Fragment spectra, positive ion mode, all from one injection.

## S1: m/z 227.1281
56.956 0.214, 81.071 0.295 = C6H9+, 92.102 0.433, 93.071 0.241 = C7H9+, 93.877 0.232, 95.086 0.368 = C7H11+, 102.129 0.741, 109.065 0.469 = C7H9O+, 109.101 0.511 = C8H13+, 121.102 0.800 = C9H13+, 123.081 1.000 = C8H11O+, 125.096 0.267 = C8H13O+, 139.114 0.260, 149.023 0.374, 151.148 0.344, 167.070 0.526, 169.086 0.288, 197.106 0.240
-> C12H19O4+; most likely C12H18O4 as [M+H]+. No structure assigned. The spectrum may be mixed. RT 286 s. CE 30.

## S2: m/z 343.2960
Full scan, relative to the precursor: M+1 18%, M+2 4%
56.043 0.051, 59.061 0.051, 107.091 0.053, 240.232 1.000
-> Best ion formula, uncertain: C22H40NaO+. Another ion of the same compound would help confirm this. Much of the strong signal is not assigned to this ion. RT 286 s. CE 30.

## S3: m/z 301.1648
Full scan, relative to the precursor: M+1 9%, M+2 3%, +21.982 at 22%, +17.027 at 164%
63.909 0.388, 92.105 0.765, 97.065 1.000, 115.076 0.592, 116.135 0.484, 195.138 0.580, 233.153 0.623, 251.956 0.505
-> Best ion formula, uncertain: C15H25O6+. Another ion of the same compound would help confirm this. RT 281 s. CE 30.

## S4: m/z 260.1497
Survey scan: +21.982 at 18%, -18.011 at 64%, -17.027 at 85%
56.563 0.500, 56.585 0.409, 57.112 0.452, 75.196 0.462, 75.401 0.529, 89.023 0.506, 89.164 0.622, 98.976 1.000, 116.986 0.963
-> Best ion formula, uncertain: C12H22NO5+. This scan alone may not settle the call. Much of the strong signal is not assigned to this ion. RT 280 s. CE 30.

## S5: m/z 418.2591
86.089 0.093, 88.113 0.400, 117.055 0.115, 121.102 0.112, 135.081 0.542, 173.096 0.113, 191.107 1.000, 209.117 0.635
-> Best ion formula, uncertain: C24H36NO5+. This scan alone may not settle the call. The spectrum may be mixed. RT 281 s. CE 30.

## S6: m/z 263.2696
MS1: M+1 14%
132.139 1.000 = C7H18NO+, 146.154 0.087 = C8H20NO+
-> Best ion formula, uncertain: C14H35N2O2+. This scan alone may not settle the call. RT 286 s. CE 30.

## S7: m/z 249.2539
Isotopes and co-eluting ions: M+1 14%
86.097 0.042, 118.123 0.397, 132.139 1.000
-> By mass alone: 132.139 C7H18NO+, 118.123 C6H16NO+. RT 287 s. CE 30.

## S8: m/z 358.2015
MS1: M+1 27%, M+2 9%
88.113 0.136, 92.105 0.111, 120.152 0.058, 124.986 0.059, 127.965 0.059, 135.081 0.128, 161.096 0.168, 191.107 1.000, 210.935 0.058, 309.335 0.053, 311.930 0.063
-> The ion is C21H28NO4+. This scan alone may not settle the call. RT 280 s. CE 30.

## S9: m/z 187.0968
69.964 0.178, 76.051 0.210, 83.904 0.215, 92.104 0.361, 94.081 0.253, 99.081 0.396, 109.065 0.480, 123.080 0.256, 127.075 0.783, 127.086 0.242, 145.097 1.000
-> The ion is C9H15O4+. Another ion of the same compound would help confirm this. The spectrum may be mixed. RT 282 s. CE 30.

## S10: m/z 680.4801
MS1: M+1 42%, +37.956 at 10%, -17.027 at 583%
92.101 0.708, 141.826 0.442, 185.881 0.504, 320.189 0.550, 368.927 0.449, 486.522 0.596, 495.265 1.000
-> The ion is C42H67NO4P+. Another ion of the same compound would help confirm this. Much of the strong signal is not assigned to this ion. RT 283 s. CE 30.

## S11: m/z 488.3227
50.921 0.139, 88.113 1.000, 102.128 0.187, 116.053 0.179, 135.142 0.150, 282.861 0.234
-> By mass alone: 102.128 C6H16N+, 88.113 C5H14N+. Tentative formulas, best first: C25H46NO8+ (46% of fragment height). The spectrum may be mixed. RT 286 s. CE 30.

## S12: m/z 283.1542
81.070 0.520 = C6H9+, 89.092 0.337, 97.066 0.623 = C6H9O+, 119.050 0.592 = C8H7O+, 123.081 1.000 = C8H11O+, 137.097 0.338 = C9H13O+, 180.828 0.357, 276.326 0.406
-> Best ion formula, uncertain: C15H23O5+. The spectrum may be mixed. RT 284 s. CE 30.
Structure candidates for C15H22O5 [M+H]+, most likely first: COC(=O)C(CC(C)=CCC1CCCC1=O)C(=O)OC: 13%; C=CCOCC1OC(=O)C(C)(OCC=C)C1OCC=C: 7%; C=CCOC(=O)C1(CCC(=O)OCC)CCCCC1=O: 4%; other: 76%

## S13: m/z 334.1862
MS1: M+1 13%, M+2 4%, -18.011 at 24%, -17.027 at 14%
60.955 0.282, 92.101 0.307, 95.086 0.363 = C7H11+, 97.065 1.000 = C6H9O+, 99.045 0.406 = C5H7O2+, 101.060 0.471 = C5H9O2+, 113.060 0.545 = C6H9O2+, 131.070 0.406 = C6H11O3+, 165.094 0.318, 166.983 0.316
-> C15H28NO7+; most likely C15H24O7 as [M+NH4]+. No structure assigned. This scan alone may not settle the call. RT 279 s. CE 30.

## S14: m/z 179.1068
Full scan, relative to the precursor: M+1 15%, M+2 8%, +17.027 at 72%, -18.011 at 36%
59.050 0.179 = C3H7O+, 81.071 0.111 = C6H9+ (C5H6O2 lost), 92.103 0.119, 95.086 0.214 = C7H11+ (C4H4O2 lost), 108.082 0.094, 109.101 0.121 = C8H13+ (C3H2O2 lost), 119.086 0.244 = C9H11+ (C2H4O2 lost), 121.065 0.186 = C8H9O+ (C3H6O lost), 121.101 0.343 = C9H13+ (C2H2O2 lost), 123.080 0.145 = C8H11O+ (C3H4O lost), 123.117 0.107 = C9H15+ (C2O2 lost), 133.102 0.290 = C10H13+ (CH2O2 lost), 136.088 0.099 = C9H12O+•, 137.096 0.947 = C9H13O+ (C2H2O lost), 151.112 0.126, 161.096 0.329 = C11H13O+ (H2O lost), 175.886 0.099, 179.107 1.000 = C11H15O2+ (precursor)
-> C11H15O2+; most likely C11H14O2 as [M+H]+. No structure assigned. Class: Organooxygen compounds. RT 281 s. CE 30.
Structure candidates for C11H14O2 [M+H]+, most likely first: 3-acetyl-2,4,4-trimethylcyclohexa-2,5-dien-1-one, CC(=O)C1=C(C)C(=O)C=CC1(C)C: 16%; 2,6-dimethyl-6-(2-oxopropyl)cyclohexa-2,4-dien-1-one, CC(=O)CC1(C)C=CC=C(C)C1=O: 10%; 5-acetyl-4,6,6-trimethylcyclohexa-2,4-dien-1-one, CC(=O)C1=C(C)C=CC(=O)C1(C)C: 7%; other: 67%

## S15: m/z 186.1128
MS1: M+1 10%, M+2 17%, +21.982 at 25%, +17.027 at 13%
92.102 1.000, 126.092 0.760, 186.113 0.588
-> The ion is C9H16NO3+. This scan alone may not settle the call. RT 285 s. CE 30.

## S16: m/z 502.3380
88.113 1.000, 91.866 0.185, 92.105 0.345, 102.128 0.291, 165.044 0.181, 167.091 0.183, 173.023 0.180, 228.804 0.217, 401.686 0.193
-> By mass alone: 102.128 C6H16N+, 88.113 C5H14N+. The spectrum may be mixed. RT 283 s. CE 30.

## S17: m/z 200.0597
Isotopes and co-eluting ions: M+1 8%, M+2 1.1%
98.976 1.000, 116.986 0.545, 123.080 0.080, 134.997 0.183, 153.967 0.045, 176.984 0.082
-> Likely calcium adduct ion: CaC7H14NO3+. RT 288 s. CE 30.

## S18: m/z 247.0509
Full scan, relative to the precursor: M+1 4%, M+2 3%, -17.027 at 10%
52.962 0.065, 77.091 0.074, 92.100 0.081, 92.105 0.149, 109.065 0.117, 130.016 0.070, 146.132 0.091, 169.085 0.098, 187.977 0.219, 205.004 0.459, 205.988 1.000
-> Likely inorganic or metal-containing ion. RT 279 s. CE 30.

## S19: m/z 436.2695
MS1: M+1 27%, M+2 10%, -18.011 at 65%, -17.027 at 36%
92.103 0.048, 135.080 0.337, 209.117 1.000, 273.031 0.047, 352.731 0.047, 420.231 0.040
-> Best ion formula, uncertain: C24H38NO6+. Another ion of the same compound would help confirm this. RT 280 s. CE 30.

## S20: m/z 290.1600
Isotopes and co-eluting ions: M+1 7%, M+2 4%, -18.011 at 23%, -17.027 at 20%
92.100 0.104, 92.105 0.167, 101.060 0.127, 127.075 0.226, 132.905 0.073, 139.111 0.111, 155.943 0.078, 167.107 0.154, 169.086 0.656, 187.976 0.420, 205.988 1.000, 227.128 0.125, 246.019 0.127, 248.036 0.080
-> Best ion formula, uncertain: C13H24NO6+. This spectrum alone may not be enough to confirm it. Much of the strong signal is not assigned to this ion. RT 279 s. CE 30.

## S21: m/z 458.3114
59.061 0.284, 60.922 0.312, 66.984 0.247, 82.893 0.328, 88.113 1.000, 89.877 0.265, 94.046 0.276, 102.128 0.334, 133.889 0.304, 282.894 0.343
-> By mass alone: 102.128 C6H16N+, 88.113 C5H14N+, 59.061 C2H7N2+. The spectrum may be mixed. RT 283 s. CE 30.

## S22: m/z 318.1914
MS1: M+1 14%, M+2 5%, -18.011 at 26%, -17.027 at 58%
92.105 0.456, 97.065 0.583 = C6H9O+, 99.045 1.000 = C5H7O2+, 101.060 0.532 = C5H9O2+
-> Best ion formula, uncertain: C15H28NO6+. RT 282 s. CE 30.

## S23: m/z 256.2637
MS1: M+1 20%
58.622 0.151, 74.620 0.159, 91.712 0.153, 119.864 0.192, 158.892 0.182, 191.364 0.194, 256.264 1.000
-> The ion is C16H34NO+. This scan alone may not settle the call. Much of the strong signal is not assigned to this ion. RT 284 s. CE 30.

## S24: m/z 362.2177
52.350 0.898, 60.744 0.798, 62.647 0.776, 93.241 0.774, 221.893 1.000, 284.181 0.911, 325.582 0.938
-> Best ion formula, uncertain: C17H32NO7+. This scan alone may not settle the call. Much of the strong signal is not assigned to this ion. The spectrum may be mixed. RT 285 s. CE 30.

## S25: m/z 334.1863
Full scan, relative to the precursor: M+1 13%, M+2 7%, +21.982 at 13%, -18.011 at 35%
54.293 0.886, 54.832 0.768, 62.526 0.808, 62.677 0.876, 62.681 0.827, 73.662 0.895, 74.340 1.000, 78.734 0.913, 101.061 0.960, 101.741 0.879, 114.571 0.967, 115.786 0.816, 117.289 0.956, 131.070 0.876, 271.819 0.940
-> Best ion formula, uncertain: C15H28NO7+. This scan alone may not settle the call. Much of the strong signal is not assigned to this ion. RT 288 s. CE 30.

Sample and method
Source: Homo sapiens
Acquired on: Thermo Q Exactive Orbitrap
This injection: strain: A375; material: melanoma cells; extract: methanol; method: positive ion mode, C18 reversed phase; chromatography: Reversed phase; Phenomenex Kinetex C18 (30 x 2.1mm,1.7 um)
Study: Ranolazine induced metabolic rewiring improves melanoma responses to targeted therapy and immunotherapy - lipidomics
